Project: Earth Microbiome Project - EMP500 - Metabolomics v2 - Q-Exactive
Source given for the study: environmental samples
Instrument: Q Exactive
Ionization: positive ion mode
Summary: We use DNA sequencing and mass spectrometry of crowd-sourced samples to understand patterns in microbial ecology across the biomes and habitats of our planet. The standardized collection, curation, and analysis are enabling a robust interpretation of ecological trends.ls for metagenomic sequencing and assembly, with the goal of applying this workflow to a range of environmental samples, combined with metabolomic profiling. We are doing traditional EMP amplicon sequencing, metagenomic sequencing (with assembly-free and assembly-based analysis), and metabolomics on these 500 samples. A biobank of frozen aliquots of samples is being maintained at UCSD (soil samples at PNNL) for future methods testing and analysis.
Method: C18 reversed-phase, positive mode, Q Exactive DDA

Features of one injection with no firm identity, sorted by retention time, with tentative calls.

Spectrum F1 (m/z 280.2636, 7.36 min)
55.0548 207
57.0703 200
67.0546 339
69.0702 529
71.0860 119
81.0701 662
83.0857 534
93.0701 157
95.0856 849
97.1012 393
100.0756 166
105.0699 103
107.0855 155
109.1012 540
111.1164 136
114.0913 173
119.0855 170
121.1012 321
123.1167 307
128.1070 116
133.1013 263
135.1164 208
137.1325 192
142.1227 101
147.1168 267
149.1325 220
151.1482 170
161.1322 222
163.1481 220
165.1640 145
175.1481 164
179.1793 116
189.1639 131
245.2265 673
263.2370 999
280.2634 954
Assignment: Tentatively the lipid FA 18:2 amide (C18H33NO, [M+H]+).
Assigned peaks: 55.0548 = C4H7+; 57.0703 = C4H9+; 67.0546 = C5H7+; 69.0702 = C5H9+; 71.0860 = C5H11+; 81.0701 = C6H9+; 83.0857 = C6H11+; 93.0701 = C7H9+; 95.0856 = C7H11+; 97.1012 = C7H13+; 100.0756 = C5H10NO+; 105.0699 = C8H9+; 107.0855 = C8H11+; 109.1012 = C8H13+; 111.1164 = C8H15+; 114.0913 = C6H12NO+; 119.0855 = C9H11+; 123.1167 = C9H15+; 128.1070 = C7H14NO+; 133.1013 = C10H13+; 137.1325 = C10H17+; 142.1227 = C8H16NO+; 147.1168 = C11H15+; 149.1325 = C11H17+; 151.1482 = C11H19+; 163.1481 = C12H19+; 165.1640 = C12H21+; 179.1793 = C13H23+; 245.2265 = C18H29+ (loss of H2O + NH3); 263.2370 = C18H31O+ (loss of NH3); 280.2634 = C18H34NO+ (precursor)

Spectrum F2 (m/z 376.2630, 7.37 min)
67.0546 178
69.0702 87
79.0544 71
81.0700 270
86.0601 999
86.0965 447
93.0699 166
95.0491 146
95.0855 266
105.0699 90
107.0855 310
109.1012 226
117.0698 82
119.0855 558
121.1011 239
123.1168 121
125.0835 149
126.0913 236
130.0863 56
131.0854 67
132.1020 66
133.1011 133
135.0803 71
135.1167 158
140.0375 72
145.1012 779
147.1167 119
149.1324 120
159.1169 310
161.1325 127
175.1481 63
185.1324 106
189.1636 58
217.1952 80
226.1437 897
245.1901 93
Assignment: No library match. No confident formula. Low-mass fragments fit 161.1325 C12H17+, 159.1169 C12H15+, 149.1324 C11H17+, 147.1167 C11H15+, 145.1012 C11H13+, 135.0803 C9H11O+, 133.1011 C10H13+, 132.1020 C6H14NO2+, 131.0854 C10H11+, 130.0863 C6H12NO2+, 126.0913 C7H12NO+, 123.1168 C9H15+, 119.0855 C9H11+, 117.0698 C9H9+, 109.1012 C8H13+, 107.0855 C8H11+, 105.0699 C8H9+, 95.0855 C7H11+, 95.0491 C6H7O+, 93.0699 C7H9+, 86.0965 C5H12N+, 86.0601 C4H8NO+, 81.0700 C6H9+, 79.0544 C6H7+, 69.0702 C5H9+, 67.0546 C5H7+. Often a marker: 86.0965 (leucine or isoleucine immonium); isomers are possible.

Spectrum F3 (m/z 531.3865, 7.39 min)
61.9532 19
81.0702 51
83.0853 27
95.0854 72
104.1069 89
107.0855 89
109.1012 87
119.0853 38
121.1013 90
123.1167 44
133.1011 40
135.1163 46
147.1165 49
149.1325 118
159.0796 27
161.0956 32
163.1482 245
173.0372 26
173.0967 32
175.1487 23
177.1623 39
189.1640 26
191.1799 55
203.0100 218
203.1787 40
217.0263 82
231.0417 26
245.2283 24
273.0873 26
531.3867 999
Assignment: Likely formula C27H56O8 ([M+Na]+, ion C27H56NaO8+). This ion alone may not settle the call.
Assigned peaks: 81.0702 = C6H9+; 83.0853 = C6H11+; 95.0854 = C7H11+; 107.0855 = C8H11+; 109.1012 = C8H13+; 119.0853 = C9H11+; 123.1167 = C9H15+; 133.1011 = C10H13+; 147.1165 = C11H15+; 149.1325 = C11H17+; 159.0796 = C11H11O+; 161.0956 = C11H13O+; 163.1482 = C12H19+; 173.0967 = C12H13O+; 175.1487 = C13H19+; 189.1640 = C14H21+; 191.1799 = C14H23+; 203.1787 = C15H23+; 531.3867 = C27H56NaO8+ (precursor)

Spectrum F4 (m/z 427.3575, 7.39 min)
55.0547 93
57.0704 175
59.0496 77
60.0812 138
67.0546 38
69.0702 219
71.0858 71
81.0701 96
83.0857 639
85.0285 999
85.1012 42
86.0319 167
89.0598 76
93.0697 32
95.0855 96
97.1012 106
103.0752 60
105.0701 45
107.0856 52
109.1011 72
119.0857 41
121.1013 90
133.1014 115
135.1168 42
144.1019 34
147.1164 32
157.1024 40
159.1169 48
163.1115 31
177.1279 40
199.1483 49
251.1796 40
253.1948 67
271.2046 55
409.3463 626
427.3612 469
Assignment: Ion formula probably C29H47O2+. A better scan would help confirm this.
Assigned peaks: 55.0547 = C4H7+; 57.0704 = C4H9+; 59.0496 = C3H7O+; 69.0702 = C5H9+; 71.0858 = C5H11+; 81.0701 = C6H9+; 83.0857 = C6H11+; 85.0285 = C4H5O2+; 85.1012 = C6H13+; 95.0855 = C7H11+; 97.1012 = C7H13+; 103.0752 = C5H11O2+; 105.0701 = C8H9+; 107.0856 = C8H11+; 109.1011 = C8H13+; 119.0857 = C9H11+; 133.1014 = C10H13+; 159.1169 = C12H15+; 199.1483 = C15H19+; 253.1948 = C19H25+; 271.2046 = C19H27O+; 409.3463 = C29H45O+ (loss of H2O); 427.3612 = C29H47O2+ (precursor)

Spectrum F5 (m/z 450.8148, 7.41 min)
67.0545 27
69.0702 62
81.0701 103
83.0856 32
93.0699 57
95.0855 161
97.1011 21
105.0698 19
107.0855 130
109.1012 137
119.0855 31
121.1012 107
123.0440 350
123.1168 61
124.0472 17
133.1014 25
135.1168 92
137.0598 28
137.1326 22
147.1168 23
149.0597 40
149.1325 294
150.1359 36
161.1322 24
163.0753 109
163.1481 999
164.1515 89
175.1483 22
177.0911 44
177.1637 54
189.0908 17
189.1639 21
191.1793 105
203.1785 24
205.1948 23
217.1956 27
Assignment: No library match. No confident formula. Low-mass fragments fit 163.1481 C12H19+, 149.1325 C11H17+, 123.1168 C9H15+, 123.0440 C7H7O2+, 109.1012 C8H13+, 107.0855 C8H11+, 95.0855 C7H11+, 93.0699 C7H9+, 81.0701 C6H9+, 69.0702 C5H9+.

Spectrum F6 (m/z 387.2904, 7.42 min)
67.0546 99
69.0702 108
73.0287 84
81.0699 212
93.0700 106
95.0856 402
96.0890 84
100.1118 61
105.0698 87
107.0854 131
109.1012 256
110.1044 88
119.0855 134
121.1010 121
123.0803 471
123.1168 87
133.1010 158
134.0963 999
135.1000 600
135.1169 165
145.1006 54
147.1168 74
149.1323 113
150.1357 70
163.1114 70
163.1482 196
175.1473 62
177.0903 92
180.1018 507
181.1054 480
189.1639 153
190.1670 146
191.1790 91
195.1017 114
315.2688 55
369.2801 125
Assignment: Ion formula probably C25H39O3+. A better scan would help confirm this.
Assigned peaks: 67.0546 = C5H7+; 69.0702 = C5H9+; 73.0287 = C3H5O2+; 81.0699 = C6H9+; 93.0700 = C7H9+; 95.0856 = C7H11+; 105.0698 = C8H9+; 107.0854 = C8H11+; 109.1012 = C8H13+; 119.0855 = C9H11+; 123.0803 = C8H11O+; 123.1168 = C9H15+; 133.1010 = C10H13+; 145.1006 = C11H13+; 147.1168 = C11H15+; 149.1323 = C11H17+; 163.1114 = C11H15O+; 163.1482 = C12H19+; 175.1473 = C13H19+; 177.0903 = C11H13O2+; 189.1639 = C14H21+; 191.1790 = C14H23+; 195.1017 = C11H15O3+; 315.2688 = C22H35O+ (loss of C3H4O2); 369.2801 = C25H37O2+ (loss of H2O)

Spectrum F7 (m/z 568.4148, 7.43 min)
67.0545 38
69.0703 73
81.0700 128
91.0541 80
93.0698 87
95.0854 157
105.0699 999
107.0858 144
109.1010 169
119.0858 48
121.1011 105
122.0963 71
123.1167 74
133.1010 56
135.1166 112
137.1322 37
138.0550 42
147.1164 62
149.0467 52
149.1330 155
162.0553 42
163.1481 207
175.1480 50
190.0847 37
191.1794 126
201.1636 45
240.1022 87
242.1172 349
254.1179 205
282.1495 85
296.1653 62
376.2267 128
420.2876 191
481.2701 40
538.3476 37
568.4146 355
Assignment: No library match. Tentative formulas, best first: C39H54NO2+ 0.79. Assuming C39H54NO2+: peaks explained: 376.2267 C25H30NO2+, 296.1653 C19H22NO2+, 282.1495 C18H20NO2+, 254.1179 C16H16NO2+, 242.1172 C15H16NO2+, 240.1022 C15H14NO2+, 201.1636 C15H21+, 191.1794 C14H23+, 175.1480 C13H19+, 163.1481 C12H19+, 162.0553 C9H8NO2+, 149.1330 C11H17+, 147.1164 C11H15+, 138.0550 C7H8NO2+, 133.1010 C10H13+, 123.1167 C9H15+, 122.0963 C8H12N+, 119.0858 C9H11+, 109.1010 C8H13+, 107.0858 C8H11+, 105.0699 C8H9+, 95.0854 C7H11+, 93.0698 C7H9+, 91.0541 C7H7+, 81.0700 C6H9+, 69.0703 C5H9+.

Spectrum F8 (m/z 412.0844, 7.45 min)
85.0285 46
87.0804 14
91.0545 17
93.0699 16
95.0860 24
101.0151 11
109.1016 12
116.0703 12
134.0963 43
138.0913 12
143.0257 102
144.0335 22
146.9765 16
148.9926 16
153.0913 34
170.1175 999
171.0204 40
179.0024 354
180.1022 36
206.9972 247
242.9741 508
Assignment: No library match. No confident formula. Low-mass fragments fit 170.1175 C9H16NO2+.

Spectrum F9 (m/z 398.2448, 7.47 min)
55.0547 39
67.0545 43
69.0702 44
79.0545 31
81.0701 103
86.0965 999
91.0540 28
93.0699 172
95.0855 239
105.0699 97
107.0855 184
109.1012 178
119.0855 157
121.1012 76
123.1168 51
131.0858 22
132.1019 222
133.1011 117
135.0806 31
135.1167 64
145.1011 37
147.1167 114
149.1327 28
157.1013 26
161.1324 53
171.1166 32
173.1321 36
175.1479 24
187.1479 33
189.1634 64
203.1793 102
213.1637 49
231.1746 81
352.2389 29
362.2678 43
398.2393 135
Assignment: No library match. Tentative formulas, best first: C23H32N3O3+ 0.48; C21H37NO4P+ 0.24. Low-mass fragments fit 161.1324 C12H17+, 147.1167 C11H15+, 133.1011 C10H13+, 132.1019 C6H14NO2+, 123.1168 C9H15+, 119.0855 C9H11+, 109.1012 C8H13+, 107.0855 C8H11+, 105.0699 C8H9+, 95.0855 C7H11+, 93.0699 C7H9+, 86.0965 C5H12N+, 81.0701 C6H9+. Often a marker: 86.0965 (leucine or isoleucine immonium); isomers are possible.

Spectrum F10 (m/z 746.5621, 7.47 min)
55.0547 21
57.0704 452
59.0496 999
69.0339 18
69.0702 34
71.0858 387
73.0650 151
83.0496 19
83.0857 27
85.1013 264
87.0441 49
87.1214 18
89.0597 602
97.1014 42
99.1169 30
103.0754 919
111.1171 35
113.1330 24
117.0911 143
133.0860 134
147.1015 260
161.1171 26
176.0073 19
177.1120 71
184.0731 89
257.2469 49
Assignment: Tentatively CCCCCCCCCCCCOCCOCCOCCOCCOCCOCCOCCOCCOCCOCCOCCOCCOC or a related isomer (C37H76O13, [M+NH4]+).
Assigned peaks: 57.0704 = C4H9+; 59.0496 = C3H7O+; 71.0858 = C5H11+; 73.0650 = C4H9O+; 85.1013 = C6H13+; 87.0441 = C4H7O2+; 89.0597 = C4H9O2+; 97.1014 = C7H13+; 103.0754 = C5H11O2+; 117.0911 = C6H13O2+; 133.0860 = C6H13O3+; 147.1015 = C7H15O3+; 177.1120 = C8H17O4+; 257.2469 = C16H33O2+
Chance of each structure for C37H76O13 [M+NH4]+: CCCCCCCCCCCCOCCOCCOCCOCCOCCOCCOCCOCCOCCOCCOCCOCCOC, p=0.64; none of these, p=0.36

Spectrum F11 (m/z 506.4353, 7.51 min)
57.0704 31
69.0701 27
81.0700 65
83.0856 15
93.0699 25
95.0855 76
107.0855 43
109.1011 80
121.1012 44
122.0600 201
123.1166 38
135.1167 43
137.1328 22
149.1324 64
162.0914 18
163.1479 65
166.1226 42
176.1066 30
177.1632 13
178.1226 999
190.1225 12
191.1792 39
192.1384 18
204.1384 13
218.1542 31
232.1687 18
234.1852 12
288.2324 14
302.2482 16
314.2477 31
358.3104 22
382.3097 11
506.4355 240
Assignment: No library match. Tentative formulas, best first: C35H56NO+ 0.89. Assuming C35H56NO+: fragments: 178.1226 C11H16NO+, 166.1226 C10H16NO+, 163.1479 C12H19+, 149.1324 C11H17+, 122.0600 C7H8NO+, 109.1011 C8H13+, 107.0855 C8H11+, 95.0855 C7H11+, 81.0700 C6H9+.

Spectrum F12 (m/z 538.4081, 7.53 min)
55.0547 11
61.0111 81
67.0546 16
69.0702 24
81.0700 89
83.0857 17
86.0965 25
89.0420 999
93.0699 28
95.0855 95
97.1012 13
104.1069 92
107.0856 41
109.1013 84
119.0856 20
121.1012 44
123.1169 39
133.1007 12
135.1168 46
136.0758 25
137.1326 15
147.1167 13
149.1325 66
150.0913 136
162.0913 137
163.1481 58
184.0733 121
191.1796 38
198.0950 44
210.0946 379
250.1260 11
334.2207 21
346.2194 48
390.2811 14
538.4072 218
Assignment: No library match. Tentative formulas, best first: C35H56NOS+ 0.68. The first would be C35H55NOS as [M+H]+. Assuming C35H56NOS+: assigned ions: 346.2194 C21H32NOS+, 210.0946 C11H16NOS+, 198.0950 C10H16NOS+, 163.1481 C12H19+, 162.0913 C10H12NO+, 150.0913 C9H12NO+, 149.1325 C11H17+, 109.1013 C8H13+, 107.0856 C8H11+, 104.1069 C5H14NO+, 95.0855 C7H11+, 89.0420 C4H9S+, 81.0700 C6H9+, 61.0111 C2H5S+.

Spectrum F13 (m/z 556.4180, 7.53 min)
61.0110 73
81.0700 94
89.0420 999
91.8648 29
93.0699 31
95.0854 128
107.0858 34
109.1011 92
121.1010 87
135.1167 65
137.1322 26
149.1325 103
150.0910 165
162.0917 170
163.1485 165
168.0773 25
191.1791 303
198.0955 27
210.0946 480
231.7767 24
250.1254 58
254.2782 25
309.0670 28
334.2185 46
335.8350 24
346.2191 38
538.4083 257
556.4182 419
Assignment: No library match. Tentative formulas, best first: C35H58NO2S+ 0.54. Assuming C35H58NO2S+: fragment formulas: 538.4083 C35H56NOS+, 250.1254 C14H20NOS+, 210.0946 C11H16NOS+, 191.1791 C14H23+, 163.1485 C12H19+, 162.0917 C10H12NO+, 150.0910 C9H12NO+, 149.1325 C11H17+, 109.1011 C8H13+, 95.0854 C7H11+, 89.0420 C4H9S+, 81.0700 C6H9+, 61.0110 C2H5S+. Losses from the precursor: H2O to 538.4083.

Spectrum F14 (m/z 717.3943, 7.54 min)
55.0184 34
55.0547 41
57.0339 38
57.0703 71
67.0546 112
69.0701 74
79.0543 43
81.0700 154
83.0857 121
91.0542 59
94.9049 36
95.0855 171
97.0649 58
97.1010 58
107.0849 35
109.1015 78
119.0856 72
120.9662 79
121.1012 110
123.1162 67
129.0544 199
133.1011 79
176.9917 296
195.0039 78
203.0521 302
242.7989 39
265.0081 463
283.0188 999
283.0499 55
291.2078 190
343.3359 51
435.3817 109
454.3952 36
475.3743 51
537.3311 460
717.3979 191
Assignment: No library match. No confident formula. Losses from the precursor: C6H12O6 to 537.3311. Low-mass fragments fit 133.1011 C10H13+, 129.0544 C6H9O3+, 123.1162 C9H15+, 119.0856 C9H11+, 109.1015 C8H13+, 97.1010 C7H13+, 97.0649 C6H9O+, 95.0855 C7H11+, 91.0542 C7H7+, 83.0857 C6H11+, 81.0700 C6H9+, 69.0701 C5H9+, 67.0546 C5H7+, 57.0703 C4H9+.

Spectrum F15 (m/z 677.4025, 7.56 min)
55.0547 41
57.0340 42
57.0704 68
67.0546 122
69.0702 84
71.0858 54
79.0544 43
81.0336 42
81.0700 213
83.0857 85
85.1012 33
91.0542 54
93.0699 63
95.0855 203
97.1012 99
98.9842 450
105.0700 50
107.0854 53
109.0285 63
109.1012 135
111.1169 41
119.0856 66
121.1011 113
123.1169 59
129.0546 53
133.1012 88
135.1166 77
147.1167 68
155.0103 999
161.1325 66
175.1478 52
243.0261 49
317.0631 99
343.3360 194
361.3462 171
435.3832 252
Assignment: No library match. Tentative formulas, best first: C34H62O11P+ 0.39; C39H58NaO8+ 0.10. Low-mass fragments fit 161.1325 C12H17+, 147.1167 C11H15+, 133.1012 C10H13+, 129.0546 C6H9O3+, 123.1169 C9H15+, 119.0856 C9H11+, 109.1012 C8H13+, 109.0285 C6H5O2+, 107.0854 C8H11+, 105.0700 C8H9+, 97.1012 C7H13+, 95.0855 C7H11+, 93.0699 C7H9+, 91.0542 C7H7+, 83.0857 C6H11+, 81.0700 C6H9+, 71.0858 C5H11+, 69.0702 C5H9+, 67.0546 C5H7+, 57.0704 C4H9+.

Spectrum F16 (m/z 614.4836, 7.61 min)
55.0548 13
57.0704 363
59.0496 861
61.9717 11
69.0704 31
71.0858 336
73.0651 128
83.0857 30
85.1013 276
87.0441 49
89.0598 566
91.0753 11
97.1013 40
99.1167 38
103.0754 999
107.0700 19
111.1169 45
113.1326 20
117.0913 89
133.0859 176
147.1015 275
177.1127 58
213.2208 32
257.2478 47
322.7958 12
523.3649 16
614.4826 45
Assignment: Tentatively CCCCCCCCCCCCOCCOCCOCCOCCOCCOCCOCCOCCOCCOC or a related isomer (C31H64O10, [M+NH4]+). Likely class: Organooxygen compounds.
Assigned peaks: 57.0704 = C4H9+; 59.0496 = C3H7O+; 71.0858 = C5H11+; 73.0651 = C4H9O+; 85.1013 = C6H13+; 87.0441 = C4H7O2+; 89.0598 = C4H9O2+; 103.0754 = C5H11O2+; 111.1169 = C8H15+; 117.0913 = C6H13O2+; 133.0859 = C6H13O3+; 147.1015 = C7H15O3+; 177.1127 = C8H17O4+; 257.2478 = C16H33O2+; 614.4826 = C31H68NO10+ (precursor)
Chance of each structure for C31H64O10 [M+NH4]+: CCCCCCCCCCCCOCCOCCOCCOCCOCCOCCOCCOCCOCCOC, p=0.53; none of these, p=0.47
